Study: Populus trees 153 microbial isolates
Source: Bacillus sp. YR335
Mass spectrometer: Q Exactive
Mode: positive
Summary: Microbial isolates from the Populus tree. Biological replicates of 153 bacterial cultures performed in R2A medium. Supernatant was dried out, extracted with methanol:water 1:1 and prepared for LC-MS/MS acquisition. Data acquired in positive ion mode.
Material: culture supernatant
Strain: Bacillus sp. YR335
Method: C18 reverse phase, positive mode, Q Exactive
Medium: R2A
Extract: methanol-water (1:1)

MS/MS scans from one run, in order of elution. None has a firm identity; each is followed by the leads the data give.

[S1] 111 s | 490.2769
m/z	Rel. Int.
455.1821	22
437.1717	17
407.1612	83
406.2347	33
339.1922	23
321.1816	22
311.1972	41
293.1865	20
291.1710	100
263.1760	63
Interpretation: Tentative composition C22H40N3O9+. This scan alone may not settle the call. Confidence 0.73.
Assigned peaks: m/z 263.1760 C15H23N2O2+ | m/z 293.1865 C16H25N2O3+ | m/z 311.1972 C16H27N2O4+ | m/z 339.1922 C17H27N2O5+ | m/z 406.2347 C21H32N3O5+ (CH8O4 lost)

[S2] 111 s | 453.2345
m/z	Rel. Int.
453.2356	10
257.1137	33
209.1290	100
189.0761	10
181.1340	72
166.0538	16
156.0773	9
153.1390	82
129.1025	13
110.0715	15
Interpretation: Ion C21H33N4O7+, likely [M+H]+ of C21H32N4O7; structure open. Confidence 0.83.
Assigned peaks: m/z 110.0715 C5H8N3+ | m/z 129.1025 C6H13N2O+ | m/z 153.1390 C9H17N2+ | m/z 156.0773 C6H10N3O2+ | m/z 181.1340 C10H17N2O+ | m/z 189.0761 C8H13O5+ | m/z 209.1290 C11H17N2O2+ | m/z 257.1137 C11H17N2O5+ | m/z 453.2356 C21H33N4O7+ precursor

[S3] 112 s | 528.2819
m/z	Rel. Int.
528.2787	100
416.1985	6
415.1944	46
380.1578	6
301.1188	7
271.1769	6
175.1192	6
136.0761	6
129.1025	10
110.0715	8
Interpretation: Tentative composition C25H39N5NaO6+. Confidence 0.53.
Assigned peaks: m/z 110.0715 C5H8N3+ | m/z 129.1025 C6H13N2O+ | m/z 136.0761 C8H10NO+ | m/z 175.1192 C6H15N4O2+ | m/z 271.1769 C12H23N4O3+ | m/z 301.1188 C16H17N2O4+ | m/z 415.1944 C19H28N4NaO5+ | m/z 528.2787 C25H39N5NaO6+ precursor

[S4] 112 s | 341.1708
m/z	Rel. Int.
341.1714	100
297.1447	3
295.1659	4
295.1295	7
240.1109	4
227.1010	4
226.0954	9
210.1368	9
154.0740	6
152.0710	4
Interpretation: [M+H]+ of C16H24N2O6; a weak lead is Miridesap, O=C(O)C1CCCN1C(=O)CCCCC(=O)N1CCCC1C(=O)O or something close to it. Confidence 0.63.
Possible structures for C16H24N2O6 [M+H]+ (probability): Miridesap, O=C(O)C1CCCN1C(=O)CCCCC(=O)N1CCCC1C(=O)O 10% | other 90%
Assigned peaks: m/z 152.0710 C8H10NO2+ | m/z 154.0740 C7H10N2O2+• | m/z 210.1368 C11H18N2O2+• | m/z 226.0954 C10H14N2O4+• | m/z 240.1109 C11H16N2O4+• | m/z 295.1295 C14H19N2O5+ (C2H6O lost) | m/z 295.1659 C15H23N2O4+ (CH2O2 lost) | m/z 297.1447 C14H21N2O5+ (C2H4O lost) | m/z 341.1714 C16H25N2O6+ precursor

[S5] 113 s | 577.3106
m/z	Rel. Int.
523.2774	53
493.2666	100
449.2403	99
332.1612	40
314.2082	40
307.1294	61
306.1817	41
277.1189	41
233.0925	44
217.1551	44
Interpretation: Ranked ion formulas (unconfirmed): C30H45N2O9+ 0.37. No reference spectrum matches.

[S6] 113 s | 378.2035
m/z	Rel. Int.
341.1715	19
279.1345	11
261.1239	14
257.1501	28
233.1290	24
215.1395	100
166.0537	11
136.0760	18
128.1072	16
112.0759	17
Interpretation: [M+H]+ of C19H27N3O5; a weak lead is Tyr-Pro-Val, CC(C)C(NC(=O)C1CCCN1C(=O)C(N)Cc1ccc(O)cc1)C(=O)O or something close to it. Confidence 0.51.
Possible structures for C19H27N3O5 [M+H]+ (probability): Tyr-Pro-Val, CC(C)C(NC(=O)C1CCCN1C(=O)C(N)Cc1ccc(O)cc1)C(=O)O 14% | other 86%
Assigned peaks: m/z 112.0759 C6H10NO+ | m/z 128.1072 C7H14NO+ | m/z 136.0760 C8H10NO+ | m/z 166.0537 C11H6N2+• | m/z 215.1395 C10H19N2O3+ | m/z 233.1290 C13H17N2O2+ | m/z 257.1501 C12H21N2O4+ | m/z 261.1239 C14H17N2O3+ | m/z 279.1345 C14H19N2O4+ (C5H9NO lost)

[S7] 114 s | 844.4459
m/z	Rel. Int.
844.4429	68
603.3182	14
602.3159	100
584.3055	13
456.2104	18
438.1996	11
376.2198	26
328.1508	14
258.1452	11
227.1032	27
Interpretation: Tentative composition C36H62N9O14+. Confidence 0.68.
Assigned peaks: m/z 258.1452 C11H20N3O4+ | m/z 844.4429 C36H62N9O14+ precursor

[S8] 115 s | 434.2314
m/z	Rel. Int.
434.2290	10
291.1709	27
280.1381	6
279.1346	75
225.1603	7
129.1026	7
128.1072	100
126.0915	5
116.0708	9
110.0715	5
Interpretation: Small ions: 129.1026 C6H13N2O+, 128.1072 C7H14NO+, 126.0915 C7H12NO+, 116.0708 C5H10NO2+, 110.0715 C5H8N3+. Formula: undetermined. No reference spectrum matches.
